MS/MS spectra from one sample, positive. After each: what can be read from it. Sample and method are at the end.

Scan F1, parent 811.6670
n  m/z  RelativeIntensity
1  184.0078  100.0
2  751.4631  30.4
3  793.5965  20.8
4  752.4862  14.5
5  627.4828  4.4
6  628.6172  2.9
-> Likely the lipid SM 42:3;O2 (C47H91N2O6P, [M+H]+). A better scan would help confirm this. Retention time: 1328 s.

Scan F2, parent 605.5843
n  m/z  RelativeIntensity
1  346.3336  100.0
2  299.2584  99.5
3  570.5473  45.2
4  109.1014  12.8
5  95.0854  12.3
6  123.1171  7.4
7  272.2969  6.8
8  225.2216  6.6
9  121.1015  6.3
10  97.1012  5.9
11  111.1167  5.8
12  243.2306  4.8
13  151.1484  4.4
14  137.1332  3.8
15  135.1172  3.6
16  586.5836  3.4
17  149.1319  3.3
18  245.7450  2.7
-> Precursor loses H2O + NH3 to 570.5473. Fragments with one fitting formula: 123.1171 C9H15+, 121.1015 C9H13+, 111.1167 C8H15+, 109.1014 C8H13+, 97.1012 C7H13+, 95.0854 C7H11+. Retention time: 1352 s.

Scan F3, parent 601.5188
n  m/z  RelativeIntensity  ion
1  601.5194  100.0  C39H69O4+ (precursor)
2  95.0854  17.7  C7H11+
3  109.1012  13.9  C8H13+
4  545.4937  13.4  C36H65O3+ (C3H4O lost)
5  263.2372  12.4  C18H31O+
6  121.1013  9.3  C9H13+
7  123.1169  8.9  C9H15+
8  135.1170  8.7  C10H15+
9  527.4830  8.7  C36H63O2+ (C3H6O2 lost)
10  97.1010  6.6  C7H13+
11  149.1326  6.2  C11H17+
12  265.2529  6.0  C18H33O+
13  137.1328  4.6  C10H17+
14  245.2268  4.5  C18H29+
15  163.1485  4.1  C12H19+
16  93.0697  4.1  C7H9+
17  107.0856  3.7  C8H11+
18  247.2426  3.4  C18H31+
-> Tentative composition C39H69O4+. Retention time: 1342 s.

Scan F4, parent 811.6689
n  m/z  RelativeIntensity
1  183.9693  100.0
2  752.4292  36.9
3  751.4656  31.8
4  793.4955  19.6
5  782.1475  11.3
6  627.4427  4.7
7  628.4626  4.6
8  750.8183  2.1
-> Tentative composition C47H92N2O6P+. A better scan would help confirm this. Much of the strong signal is not assigned to this ion. Retention time: 1365 s.

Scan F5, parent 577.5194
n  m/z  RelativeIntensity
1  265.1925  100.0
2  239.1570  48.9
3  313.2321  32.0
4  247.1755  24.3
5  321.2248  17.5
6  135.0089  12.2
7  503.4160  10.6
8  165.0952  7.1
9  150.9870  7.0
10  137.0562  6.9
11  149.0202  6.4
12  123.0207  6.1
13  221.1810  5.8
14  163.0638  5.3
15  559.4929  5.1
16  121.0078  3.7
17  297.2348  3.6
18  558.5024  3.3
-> Ion formula C37H69O4+; adduct and structure open. A better scan would help confirm this. Retention time: 1388 s.

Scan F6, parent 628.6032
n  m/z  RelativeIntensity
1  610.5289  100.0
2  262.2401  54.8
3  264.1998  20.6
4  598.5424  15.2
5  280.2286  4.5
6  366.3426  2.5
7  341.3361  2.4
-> Ion formula C42H78NO2+; adduct and structure open. A better scan would help confirm this. Much of the strong signal is not assigned to this ion. Retention time: 1413 s.

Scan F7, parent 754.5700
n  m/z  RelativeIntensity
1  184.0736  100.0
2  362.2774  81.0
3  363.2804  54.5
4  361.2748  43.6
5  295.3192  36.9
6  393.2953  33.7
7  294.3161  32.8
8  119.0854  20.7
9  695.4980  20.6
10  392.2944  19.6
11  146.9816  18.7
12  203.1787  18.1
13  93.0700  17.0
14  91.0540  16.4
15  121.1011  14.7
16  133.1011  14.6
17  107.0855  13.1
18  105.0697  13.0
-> Precursor loses C3H9N to 695.4980. Fragments with one fitting formula: 133.1011 C10H13+, 121.1011 C9H13+, 119.0854 C9H11+, 107.0855 C8H11+, 105.0697 C8H9+, 93.0700 C7H9+, 91.0540 C7H7+. Often a marker: 91.0540 (benzyl or tropylium); isomers are possible. Retention time: 1307 s.

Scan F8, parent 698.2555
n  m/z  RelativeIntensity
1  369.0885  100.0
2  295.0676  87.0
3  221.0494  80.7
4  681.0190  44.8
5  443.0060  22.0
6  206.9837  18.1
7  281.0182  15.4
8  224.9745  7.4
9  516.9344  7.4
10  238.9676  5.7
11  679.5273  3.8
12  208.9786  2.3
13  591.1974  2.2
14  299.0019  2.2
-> Likely siloxane background ion. A better scan would help confirm this. Retention time: 1377 s.

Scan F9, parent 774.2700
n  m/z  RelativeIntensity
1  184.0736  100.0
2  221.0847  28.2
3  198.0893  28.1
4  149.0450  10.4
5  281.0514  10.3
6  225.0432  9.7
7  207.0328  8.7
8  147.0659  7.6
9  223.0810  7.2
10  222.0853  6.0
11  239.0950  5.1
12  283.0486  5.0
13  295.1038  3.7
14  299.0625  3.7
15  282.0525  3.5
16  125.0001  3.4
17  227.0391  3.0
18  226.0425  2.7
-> Likely siloxane background ion. Retention time: 1428 s.

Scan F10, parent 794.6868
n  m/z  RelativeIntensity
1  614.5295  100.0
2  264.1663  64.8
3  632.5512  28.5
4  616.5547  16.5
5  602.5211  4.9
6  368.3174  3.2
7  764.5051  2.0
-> Ion formula C48H92NO7+; adduct and structure open. A better scan would help confirm this. Retention time: 1459 s.

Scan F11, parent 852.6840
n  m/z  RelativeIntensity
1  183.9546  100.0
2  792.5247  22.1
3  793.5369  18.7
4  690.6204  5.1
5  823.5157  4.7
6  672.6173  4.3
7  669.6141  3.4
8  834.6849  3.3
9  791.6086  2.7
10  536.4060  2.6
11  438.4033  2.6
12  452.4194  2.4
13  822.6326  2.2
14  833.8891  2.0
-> Ion formula C50H95NO7P+; adduct and structure open. A better scan would help confirm this. Retention time: 1455 s.

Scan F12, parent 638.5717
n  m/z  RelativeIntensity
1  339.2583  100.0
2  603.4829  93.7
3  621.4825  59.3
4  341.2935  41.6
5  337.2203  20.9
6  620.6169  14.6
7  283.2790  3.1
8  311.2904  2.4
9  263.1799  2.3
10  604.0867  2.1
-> Tentative composition C39H76NO5+. Much of the strong signal is not assigned to this ion. Retention time: 1402 s.

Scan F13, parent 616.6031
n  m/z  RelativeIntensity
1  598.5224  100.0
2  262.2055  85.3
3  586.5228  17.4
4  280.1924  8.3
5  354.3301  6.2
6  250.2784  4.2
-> Ion formula C41H78NO2+; adduct and structure open. A better scan would help confirm this. Much of the strong signal is not assigned to this ion. Retention time: 1445 s.

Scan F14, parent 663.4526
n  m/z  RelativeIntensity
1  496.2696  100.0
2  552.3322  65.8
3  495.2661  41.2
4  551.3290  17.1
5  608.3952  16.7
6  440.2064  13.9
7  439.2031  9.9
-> [M+H]+ of C42H63O4P, probably Tris(2,4-di-tert-butylphenyl)phosphate, CC(C)(C)c1ccc(OP(=O)(Oc2ccc(C(C)(C)C)cc2C(C)(C)C)Oc2ccc(C(C)(C)C)cc2C(C)(C)C)c(C(C)(C)C)c1. Retention time: 1264 s.

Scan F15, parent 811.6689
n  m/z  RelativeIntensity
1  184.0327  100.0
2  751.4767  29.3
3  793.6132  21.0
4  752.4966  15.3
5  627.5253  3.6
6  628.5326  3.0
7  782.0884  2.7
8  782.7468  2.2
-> Tentative composition C47H92N2O6P+. A better scan would help confirm this. Retention time: 1356 s.

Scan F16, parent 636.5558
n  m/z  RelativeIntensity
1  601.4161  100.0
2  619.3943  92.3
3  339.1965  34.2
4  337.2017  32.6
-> Ion formula C39H74NO5+; adduct and structure open. A better scan would help confirm this. Much of the strong signal is not assigned to this ion. Retention time: 1348 s.

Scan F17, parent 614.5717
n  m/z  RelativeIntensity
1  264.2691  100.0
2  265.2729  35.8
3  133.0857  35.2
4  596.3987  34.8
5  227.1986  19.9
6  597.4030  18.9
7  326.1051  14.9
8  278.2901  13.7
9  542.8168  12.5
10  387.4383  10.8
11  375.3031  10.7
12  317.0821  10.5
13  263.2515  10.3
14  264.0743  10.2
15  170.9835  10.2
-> Ion formula C37H76NO5+; adduct and structure open. A better scan would help confirm this. Retention time: 1448 s.

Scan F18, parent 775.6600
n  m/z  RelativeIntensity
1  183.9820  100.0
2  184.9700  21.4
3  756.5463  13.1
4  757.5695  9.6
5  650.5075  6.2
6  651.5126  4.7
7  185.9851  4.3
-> Tentative composition C44H90N2O6P+. What was isolated is the M+2 isotope of that ion. Retention time: 1363 s.

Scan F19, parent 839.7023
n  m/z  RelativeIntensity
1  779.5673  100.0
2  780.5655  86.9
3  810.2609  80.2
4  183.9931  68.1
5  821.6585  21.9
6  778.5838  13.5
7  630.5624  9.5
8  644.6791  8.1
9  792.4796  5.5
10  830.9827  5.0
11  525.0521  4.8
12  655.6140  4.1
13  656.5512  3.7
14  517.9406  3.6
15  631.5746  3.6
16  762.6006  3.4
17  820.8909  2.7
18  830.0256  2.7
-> Tentative composition C49H96N2O6P+. A better scan would help confirm this. Much of the strong signal is not assigned to this ion. Retention time: 1414 s.

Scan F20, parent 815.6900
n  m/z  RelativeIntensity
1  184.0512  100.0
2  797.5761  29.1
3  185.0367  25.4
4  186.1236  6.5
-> Tentatively the lipid SM 42:2;O2 (C47H93N2O6P, [M+H]+). What was isolated is the M+2 isotope of that ion. Retention time: 1397 s.

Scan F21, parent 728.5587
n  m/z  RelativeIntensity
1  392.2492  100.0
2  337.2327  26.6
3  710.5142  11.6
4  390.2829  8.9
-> Tentative composition C41H79NO7P+. Likely class: Glycerophospholipids. A better scan would help confirm this. Retention time: 1319 s.

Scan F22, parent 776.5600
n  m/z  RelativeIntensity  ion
1  392.1785  100.0
2  385.1850  35.1
3  183.9646  31.4  C2H3NO7P+
4  651.4330  14.0
5  758.4114  13.7
6  652.4477  10.2  C37H65O7P+•
7  184.9657  6.7
8  294.1863  2.9
-> Ion formula C45H79NO7P+; adduct and structure open. Likely class: Glycerophospholipids. A better scan would help confirm this. Retention time: 1283 s.

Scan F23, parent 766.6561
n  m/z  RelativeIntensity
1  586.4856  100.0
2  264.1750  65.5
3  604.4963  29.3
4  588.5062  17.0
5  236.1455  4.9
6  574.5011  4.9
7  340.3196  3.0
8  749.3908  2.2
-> Ion formula C46H88NO7+; adduct and structure open. A better scan would help confirm this. Retention time: 1408 s.

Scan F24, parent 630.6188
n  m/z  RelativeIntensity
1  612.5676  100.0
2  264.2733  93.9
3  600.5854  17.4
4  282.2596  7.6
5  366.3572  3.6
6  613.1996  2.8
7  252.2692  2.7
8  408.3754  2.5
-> Tentative composition C42H80NO2+. Much of the strong signal is not assigned to this ion. Retention time: 1457 s.

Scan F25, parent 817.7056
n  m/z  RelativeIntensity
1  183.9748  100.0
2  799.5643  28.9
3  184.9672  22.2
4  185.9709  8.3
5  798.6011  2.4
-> Tentative composition C47H96N2O6P+. What was isolated is the M+2 isotope of that ion. Retention time: 1462 s.

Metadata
Source: Homo sapiens
Acquired on: LTQ Velos ETD
Method: LC-MS/MS lipidomics, positive mode
Clinical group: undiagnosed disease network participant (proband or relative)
Material: blood plasma
Dataset: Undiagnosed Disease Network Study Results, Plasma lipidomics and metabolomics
